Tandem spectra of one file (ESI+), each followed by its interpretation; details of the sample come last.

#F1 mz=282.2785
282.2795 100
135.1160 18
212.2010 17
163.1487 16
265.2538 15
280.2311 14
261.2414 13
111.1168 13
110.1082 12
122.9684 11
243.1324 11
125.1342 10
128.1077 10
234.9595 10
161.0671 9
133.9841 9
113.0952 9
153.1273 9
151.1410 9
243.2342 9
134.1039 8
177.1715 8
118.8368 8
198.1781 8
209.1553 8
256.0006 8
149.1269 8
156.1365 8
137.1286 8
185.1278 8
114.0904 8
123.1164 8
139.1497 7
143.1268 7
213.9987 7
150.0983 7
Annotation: Best ion formula, uncertain: C18H36NO+. Observed at 8.2 min.

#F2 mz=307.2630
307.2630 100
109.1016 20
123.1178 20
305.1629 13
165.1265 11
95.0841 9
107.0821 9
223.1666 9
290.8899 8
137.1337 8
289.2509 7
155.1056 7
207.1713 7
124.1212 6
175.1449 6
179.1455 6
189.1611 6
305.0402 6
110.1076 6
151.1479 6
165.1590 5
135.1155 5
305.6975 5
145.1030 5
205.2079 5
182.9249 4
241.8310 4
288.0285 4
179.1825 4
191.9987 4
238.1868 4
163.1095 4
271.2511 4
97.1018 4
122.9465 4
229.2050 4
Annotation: The ion is C20H35O2+. Observed at 8.7 min.

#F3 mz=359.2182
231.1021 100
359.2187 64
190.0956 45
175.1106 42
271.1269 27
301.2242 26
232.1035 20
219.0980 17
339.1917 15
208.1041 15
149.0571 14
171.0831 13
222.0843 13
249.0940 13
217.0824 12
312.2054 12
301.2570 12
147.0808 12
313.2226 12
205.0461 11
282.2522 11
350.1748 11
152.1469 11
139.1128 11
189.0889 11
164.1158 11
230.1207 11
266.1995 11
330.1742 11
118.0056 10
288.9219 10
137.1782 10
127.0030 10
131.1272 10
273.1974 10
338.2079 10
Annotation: Best ion formula, uncertain: C20H32NaO4+. This scan alone may not settle the call. Observed at 6.5 min.

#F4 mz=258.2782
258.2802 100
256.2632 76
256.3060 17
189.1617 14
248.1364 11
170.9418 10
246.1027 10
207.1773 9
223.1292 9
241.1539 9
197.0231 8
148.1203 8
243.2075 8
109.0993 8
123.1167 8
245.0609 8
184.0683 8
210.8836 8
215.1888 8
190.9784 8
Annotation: Best ion formula, uncertain: C16H36NO+. This scan alone may not settle the call. Observed at 8.0 min.

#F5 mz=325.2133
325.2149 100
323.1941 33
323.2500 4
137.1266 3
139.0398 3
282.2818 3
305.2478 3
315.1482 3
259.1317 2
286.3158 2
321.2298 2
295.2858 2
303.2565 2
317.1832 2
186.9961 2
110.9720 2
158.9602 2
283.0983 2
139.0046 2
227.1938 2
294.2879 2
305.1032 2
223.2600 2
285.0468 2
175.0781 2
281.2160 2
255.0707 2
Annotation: The ion is C20H30NaO2+. This ion alone may not settle the call. Observed at 7.7 min.

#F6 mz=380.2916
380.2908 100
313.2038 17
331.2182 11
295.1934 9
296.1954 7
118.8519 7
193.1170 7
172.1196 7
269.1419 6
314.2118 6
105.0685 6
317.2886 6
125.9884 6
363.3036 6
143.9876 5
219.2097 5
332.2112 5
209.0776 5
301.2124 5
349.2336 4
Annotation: Best ion formula, uncertain: C24H39NNaO+. This ion alone may not settle the call. Observed at 9.0 min.

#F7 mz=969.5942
349.1693 100
331.1592 81
291.1271 35
332.1591 31
367.1794 27
309.1377 25
269.1041 20
350.1717 19
251.0959 19 C7H15N4O6+
355.1860 17
665.3986 16
641.3734 16
229.0770 14
659.3824 14
515.2662 13
211.0641 13
279.1306 12
543.2974 10
503.2668 10
307.1189 10
504.2726 9
351.1782 9
241.0752 9
583.3251 9
663.3773 8
687.3863 8
365.1685 8
642.3736 8
337.1732 8
333.1713 8
544.3027 8
292.1282 7
225.0764 7
223.0613 7
368.1877 6
273.1151 6
Annotation: Best ion formula, uncertain: C50H81N8O11+. This scan alone may not settle the call. (p = 0.52). Observed at 5.6 min.

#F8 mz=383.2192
323.1989 100 C20H28NaO2+ loss of C2H4O2
324.2005 23
341.2097 19 C20H30NaO3+ loss of C2H2O
383.2245 10
259.1287 5 C14H20NaO3+
219.1010 5
213.1207 4
173.0202 4
381.2022 4
299.1640 3
179.0685 3
325.2081 3
316.1452 2
297.1611 2
197.0901 2
245.2010 2
296.1838 2
194.0894 2
343.1664 2
364.2257 2
Annotation: Likely formula C22H32O4 ([M+Na]+, ion C22H32NaO4+). (p = 0.85). Observed at 6.8 min.

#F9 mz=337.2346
207.0995 100 C10H16NaO3+
337.2348 42 C18H34NaO4+ (precursor)
319.2258 12 C18H32NaO3+ loss of H2O
208.1003 9
177.1273 8 C12H17O+
307.1569 8
335.1885 7
296.2513 6
235.1316 5 C12H20NaO3+
289.1451 5
206.0867 4
155.1064 4
109.1010 3
311.2692 3
173.1254 3
132.8920 3
141.0910 3
292.8991 3
122.1003 3
149.0926 3
196.1407 3
279.2379 3
247.1317 3
271.1308 3
320.2629 3
181.0906 3
257.1291 3
141.1217 3
189.1054 3
251.1546 3
207.1481 3
295.1003 3
211.1230 3
194.1195 3
275.1968 3
289.0728 3
Annotation: Likely formula C18H34O4 ([M+Na]+, ion C18H34NaO4+). This scan alone may not settle the call. (p = 0.79). Observed at 6.8 min.

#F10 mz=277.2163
277.2151 100 C18H29O2+ (precursor)
147.1170 27 C11H15+
261.2180 26
191.1455 26
151.1511 23
173.1353 23
131.0831 22
243.2095 21
117.0700 20 C9H9+
209.1516 19 C13H21O2+ loss of C5H8
159.1206 18
195.1387 18 C12H19O2+ loss of C6H10
137.1329 17 C10H17+
149.1318 17 C11H17+
181.1225 16 C11H17O2+ loss of C7H12
201.1651 16 C15H21+ loss of C3H8O2
95.0838 16 C7H11+
149.0920 16
121.1008 15 C9H13+
177.1303 15
179.1432 15 C12H19O+ loss of C6H10O
219.2115 15 C16H27+ loss of C2H2O2
223.1668 15 C14H23O2+ loss of C4H6
275.2016 15
233.2210 14
203.1375 14
259.2031 12 C18H27O+ loss of H2O
151.1150 12
109.1001 12 C8H13+
235.2100 12
135.0798 11 C9H11O+
153.1644 11 C11H21+
163.1136 11 C11H15O+
119.0847 11 C9H11+
137.0994 11
165.1642 11 C12H21+
Annotation: Best ion formula, uncertain: C18H29O2+. (p = 0.84). Observed at 6.2 min.

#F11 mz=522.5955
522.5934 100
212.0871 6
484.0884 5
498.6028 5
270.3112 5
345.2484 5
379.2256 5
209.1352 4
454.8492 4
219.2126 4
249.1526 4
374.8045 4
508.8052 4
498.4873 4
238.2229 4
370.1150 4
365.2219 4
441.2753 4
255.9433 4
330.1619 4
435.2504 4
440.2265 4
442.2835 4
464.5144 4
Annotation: Best ion formula, uncertain: C36H76N+. This scan alone may not settle the call. Observed at 8.5 min.

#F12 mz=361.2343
274.1907 100
361.2342 57 C20H34NaO4+ (precursor)
235.1316 56
315.1943 20 C18H28NaO3+ loss of C2H6O
275.1917 20
233.1508 17
223.1317 17
158.9629 14
359.2278 11
249.1528 11
286.3065 11
359.2530 11
306.1763 10
289.1748 9 C16H26NaO3+ loss of C4H8O
257.1966 9
161.1330 8 C12H17+
226.9578 8
316.8957 8
143.0865 8 C11H11+
319.1282 8
110.0346 7
180.1360 7
173.0938 7 C10H14NaO+
261.2470 7
271.9643 7
275.1580 7
315.1584 7
194.1642 7
159.9653 7
161.0900 7
186.0853 7
274.8967 7
359.2030 7
161.0168 7
187.1511 7
201.1228 7 C12H18NaO+
Annotation: Best ion formula, uncertain: C20H34NaO4+. This scan alone may not settle the call. (p = 0.71). Observed at 7.6 min.

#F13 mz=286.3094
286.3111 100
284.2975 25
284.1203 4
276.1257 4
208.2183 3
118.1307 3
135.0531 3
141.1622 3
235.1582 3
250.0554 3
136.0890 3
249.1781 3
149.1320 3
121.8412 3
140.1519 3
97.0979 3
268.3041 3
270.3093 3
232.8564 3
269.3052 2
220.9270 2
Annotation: The ion is C18H40NO+. This scan alone may not settle the call. Observed at 9.2 min.

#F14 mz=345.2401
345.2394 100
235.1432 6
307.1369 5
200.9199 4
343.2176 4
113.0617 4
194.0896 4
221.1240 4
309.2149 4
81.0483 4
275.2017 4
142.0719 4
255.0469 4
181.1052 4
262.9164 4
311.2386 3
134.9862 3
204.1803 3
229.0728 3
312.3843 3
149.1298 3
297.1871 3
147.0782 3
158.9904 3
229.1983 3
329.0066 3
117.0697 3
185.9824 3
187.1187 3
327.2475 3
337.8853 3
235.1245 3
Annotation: Best ion formula, uncertain: C22H33O3+. This scan alone may not settle the call. Observed at 7.5 min.

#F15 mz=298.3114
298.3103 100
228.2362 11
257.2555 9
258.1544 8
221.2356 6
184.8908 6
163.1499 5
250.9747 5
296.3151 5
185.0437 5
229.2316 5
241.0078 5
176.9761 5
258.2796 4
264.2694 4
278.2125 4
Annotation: The ion is C19H40NO+. This scan alone may not settle the call. Observed at 8.9 min.

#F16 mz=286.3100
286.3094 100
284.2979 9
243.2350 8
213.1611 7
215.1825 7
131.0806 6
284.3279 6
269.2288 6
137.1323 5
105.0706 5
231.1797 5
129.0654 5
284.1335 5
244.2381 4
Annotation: Best ion formula, uncertain: C18H40NO+. This scan alone may not settle the call. Observed at 8.3 min.

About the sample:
Source: Cyanobacteria
Mass spectrometer: maXis
Preparation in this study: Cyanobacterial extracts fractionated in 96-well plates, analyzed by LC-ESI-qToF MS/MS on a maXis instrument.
Method: LC-ESI-qToF MS/MS, maXis
Study: Cyanobacteria
